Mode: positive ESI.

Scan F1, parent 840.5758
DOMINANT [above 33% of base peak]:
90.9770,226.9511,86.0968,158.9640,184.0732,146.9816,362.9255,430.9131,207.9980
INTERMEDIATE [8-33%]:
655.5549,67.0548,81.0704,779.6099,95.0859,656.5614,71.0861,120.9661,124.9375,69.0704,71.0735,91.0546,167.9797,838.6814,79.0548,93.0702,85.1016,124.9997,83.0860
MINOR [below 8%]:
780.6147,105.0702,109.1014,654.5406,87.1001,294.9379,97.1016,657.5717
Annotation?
Ion formula probably C46H83NO10P+. Some main peaks are unassigned, so the spectrum may be mixed. It comes off at 5.6 min.

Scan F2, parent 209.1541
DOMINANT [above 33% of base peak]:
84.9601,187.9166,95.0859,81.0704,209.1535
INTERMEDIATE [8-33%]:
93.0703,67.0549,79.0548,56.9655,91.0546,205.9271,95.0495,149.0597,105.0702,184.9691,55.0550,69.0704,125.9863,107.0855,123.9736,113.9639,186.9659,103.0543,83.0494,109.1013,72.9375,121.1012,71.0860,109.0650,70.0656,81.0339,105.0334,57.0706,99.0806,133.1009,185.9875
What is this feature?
Low-mass fragments fit 105.0702 C8H9+, 95.0859 C7H11+, 95.0495 C6H7O+, 93.0703 C7H9+, 91.0546 C7H7+, 81.0704 C6H9+, 79.0548 C6H7+, 67.0549 C5H7+. It comes off at 6.6 min.

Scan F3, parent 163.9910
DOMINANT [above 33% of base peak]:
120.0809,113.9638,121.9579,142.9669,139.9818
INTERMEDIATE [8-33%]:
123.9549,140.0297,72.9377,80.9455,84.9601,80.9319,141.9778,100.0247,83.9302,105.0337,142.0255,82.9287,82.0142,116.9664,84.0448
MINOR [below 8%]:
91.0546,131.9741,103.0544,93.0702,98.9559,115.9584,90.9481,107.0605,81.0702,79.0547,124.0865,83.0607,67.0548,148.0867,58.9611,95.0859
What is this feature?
Not annotated. It comes off at 6.1 min.

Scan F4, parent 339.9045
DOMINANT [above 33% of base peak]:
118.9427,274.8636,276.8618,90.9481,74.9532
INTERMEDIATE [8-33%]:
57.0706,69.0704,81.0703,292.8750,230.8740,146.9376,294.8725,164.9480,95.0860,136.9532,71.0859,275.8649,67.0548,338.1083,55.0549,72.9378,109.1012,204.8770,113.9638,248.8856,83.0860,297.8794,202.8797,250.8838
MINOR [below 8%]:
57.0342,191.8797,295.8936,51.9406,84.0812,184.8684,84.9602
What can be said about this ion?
Low-mass fragments fit 109.1012 C8H13+, 95.0860 C7H11+, 83.0860 C6H11+, 81.0703 C6H9+, 71.0859 C5H11+, 69.0704 C5H9+, 67.0548 C5H7+, 57.0342 C3H5O+. It comes off at 6.2 min.

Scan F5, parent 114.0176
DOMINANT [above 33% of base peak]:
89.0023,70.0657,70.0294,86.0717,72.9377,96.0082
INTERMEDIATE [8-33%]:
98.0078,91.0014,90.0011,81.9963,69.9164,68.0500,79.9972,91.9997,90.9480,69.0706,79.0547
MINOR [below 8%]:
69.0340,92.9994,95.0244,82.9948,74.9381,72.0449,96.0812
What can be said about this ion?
Likely inorganic or metal-containing ion. This scan alone may not settle the call. Confidence 0.77. It comes off at 5.9 min.

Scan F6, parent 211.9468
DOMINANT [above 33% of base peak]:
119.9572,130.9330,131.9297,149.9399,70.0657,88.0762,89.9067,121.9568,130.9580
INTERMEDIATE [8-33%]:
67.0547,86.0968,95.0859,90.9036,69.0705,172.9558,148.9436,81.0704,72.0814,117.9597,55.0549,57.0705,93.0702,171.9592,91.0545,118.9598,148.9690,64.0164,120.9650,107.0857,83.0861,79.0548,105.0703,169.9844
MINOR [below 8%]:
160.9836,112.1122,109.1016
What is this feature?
No confident match or formula. It comes off at 5.7 min.

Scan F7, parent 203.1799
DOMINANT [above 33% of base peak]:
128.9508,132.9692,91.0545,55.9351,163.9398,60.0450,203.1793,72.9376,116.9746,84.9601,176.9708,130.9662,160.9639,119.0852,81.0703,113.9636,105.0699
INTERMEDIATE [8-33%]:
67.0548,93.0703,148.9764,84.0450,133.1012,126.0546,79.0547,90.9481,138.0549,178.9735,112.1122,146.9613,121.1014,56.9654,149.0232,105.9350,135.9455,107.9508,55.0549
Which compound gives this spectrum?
Ion formula probably C15H23+. Some main peaks are unassigned, so the spectrum may be mixed. It comes off at 6.9 min.

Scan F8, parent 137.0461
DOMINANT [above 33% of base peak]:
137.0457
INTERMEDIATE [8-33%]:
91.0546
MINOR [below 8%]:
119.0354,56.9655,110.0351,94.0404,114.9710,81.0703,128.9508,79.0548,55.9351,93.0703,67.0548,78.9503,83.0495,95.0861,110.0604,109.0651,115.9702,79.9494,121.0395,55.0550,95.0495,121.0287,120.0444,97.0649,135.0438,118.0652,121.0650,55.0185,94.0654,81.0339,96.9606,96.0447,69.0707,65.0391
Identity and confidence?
Ion C5H5N4O+, likely [M+H]+ of C5H4N4O; structure open. It comes off at 6.9 min.

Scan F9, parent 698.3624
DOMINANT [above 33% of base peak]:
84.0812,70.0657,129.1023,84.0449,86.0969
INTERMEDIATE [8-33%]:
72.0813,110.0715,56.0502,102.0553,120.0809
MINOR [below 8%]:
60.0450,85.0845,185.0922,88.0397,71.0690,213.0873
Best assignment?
Low-mass fragments fit 129.1023 C6H13N2O+, 110.0715 C5H8N3+, 102.0553 C4H8NO2+, 86.0969 C5H12N+, 84.0812 C5H10N+, 84.0449 C4H6NO+, 72.0813 C4H10N+, 70.0657 C4H8N+. It comes off at 6.1 min.

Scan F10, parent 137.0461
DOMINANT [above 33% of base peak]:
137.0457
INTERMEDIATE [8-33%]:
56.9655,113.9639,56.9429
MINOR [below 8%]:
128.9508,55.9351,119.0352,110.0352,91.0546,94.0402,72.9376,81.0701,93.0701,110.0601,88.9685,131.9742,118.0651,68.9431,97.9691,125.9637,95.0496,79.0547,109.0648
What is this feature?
Ion C5H5N4O+, likely [M+H]+ of C5H4N4O; structure open. It comes off at 6.3 min.

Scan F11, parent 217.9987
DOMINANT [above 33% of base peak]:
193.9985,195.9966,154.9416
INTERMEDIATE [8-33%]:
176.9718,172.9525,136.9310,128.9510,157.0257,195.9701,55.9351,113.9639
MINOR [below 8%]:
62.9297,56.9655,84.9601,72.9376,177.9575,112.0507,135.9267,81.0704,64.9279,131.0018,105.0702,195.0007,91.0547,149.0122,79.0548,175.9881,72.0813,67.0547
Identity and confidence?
Likely iron adduct ion: FeC5H10N2O4+. Confidence 0.93. It comes off at 6.1 min.

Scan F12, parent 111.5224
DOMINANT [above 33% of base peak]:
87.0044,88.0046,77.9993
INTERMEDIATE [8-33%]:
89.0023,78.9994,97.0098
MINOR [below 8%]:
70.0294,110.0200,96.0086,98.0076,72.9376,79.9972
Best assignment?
No annotation. It comes off at 6.0 min.

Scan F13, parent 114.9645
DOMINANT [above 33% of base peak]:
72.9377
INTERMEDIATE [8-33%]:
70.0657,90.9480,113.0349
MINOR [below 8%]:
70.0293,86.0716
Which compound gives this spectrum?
Likely inorganic or metal-containing ion. Confidence 0.80. It comes off at 6.3 min.

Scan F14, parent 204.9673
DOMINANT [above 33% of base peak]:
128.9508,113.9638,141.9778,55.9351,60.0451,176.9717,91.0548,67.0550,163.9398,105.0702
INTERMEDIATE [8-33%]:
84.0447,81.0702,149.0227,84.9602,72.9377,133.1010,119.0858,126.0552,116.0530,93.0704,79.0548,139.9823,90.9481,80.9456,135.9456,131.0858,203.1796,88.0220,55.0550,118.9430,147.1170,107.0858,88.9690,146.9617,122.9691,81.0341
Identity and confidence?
Likely iron adduct ion: FeC4H7NO5+. Confidence 0.83. It comes off at 6.5 min.

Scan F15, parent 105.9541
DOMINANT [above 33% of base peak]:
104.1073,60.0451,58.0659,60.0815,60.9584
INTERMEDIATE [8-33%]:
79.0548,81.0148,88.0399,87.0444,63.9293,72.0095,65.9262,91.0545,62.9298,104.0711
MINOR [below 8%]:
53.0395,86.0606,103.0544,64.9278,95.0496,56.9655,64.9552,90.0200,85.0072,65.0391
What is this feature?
Likely inorganic or metal-containing ion. This scan alone may not settle the call. Confidence 0.75. It comes off at 6.1 min.

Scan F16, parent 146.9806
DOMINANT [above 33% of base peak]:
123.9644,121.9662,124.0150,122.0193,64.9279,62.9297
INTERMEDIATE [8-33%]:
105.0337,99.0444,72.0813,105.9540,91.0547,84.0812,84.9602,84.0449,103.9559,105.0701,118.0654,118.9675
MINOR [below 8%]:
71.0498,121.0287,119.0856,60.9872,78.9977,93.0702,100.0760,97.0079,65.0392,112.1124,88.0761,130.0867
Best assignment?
Likely inorganic or metal-containing ion. This scan alone may not settle the call. Confidence 0.77. It comes off at 6.9 min.

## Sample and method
Acquired on: Q Exactive Plus
Run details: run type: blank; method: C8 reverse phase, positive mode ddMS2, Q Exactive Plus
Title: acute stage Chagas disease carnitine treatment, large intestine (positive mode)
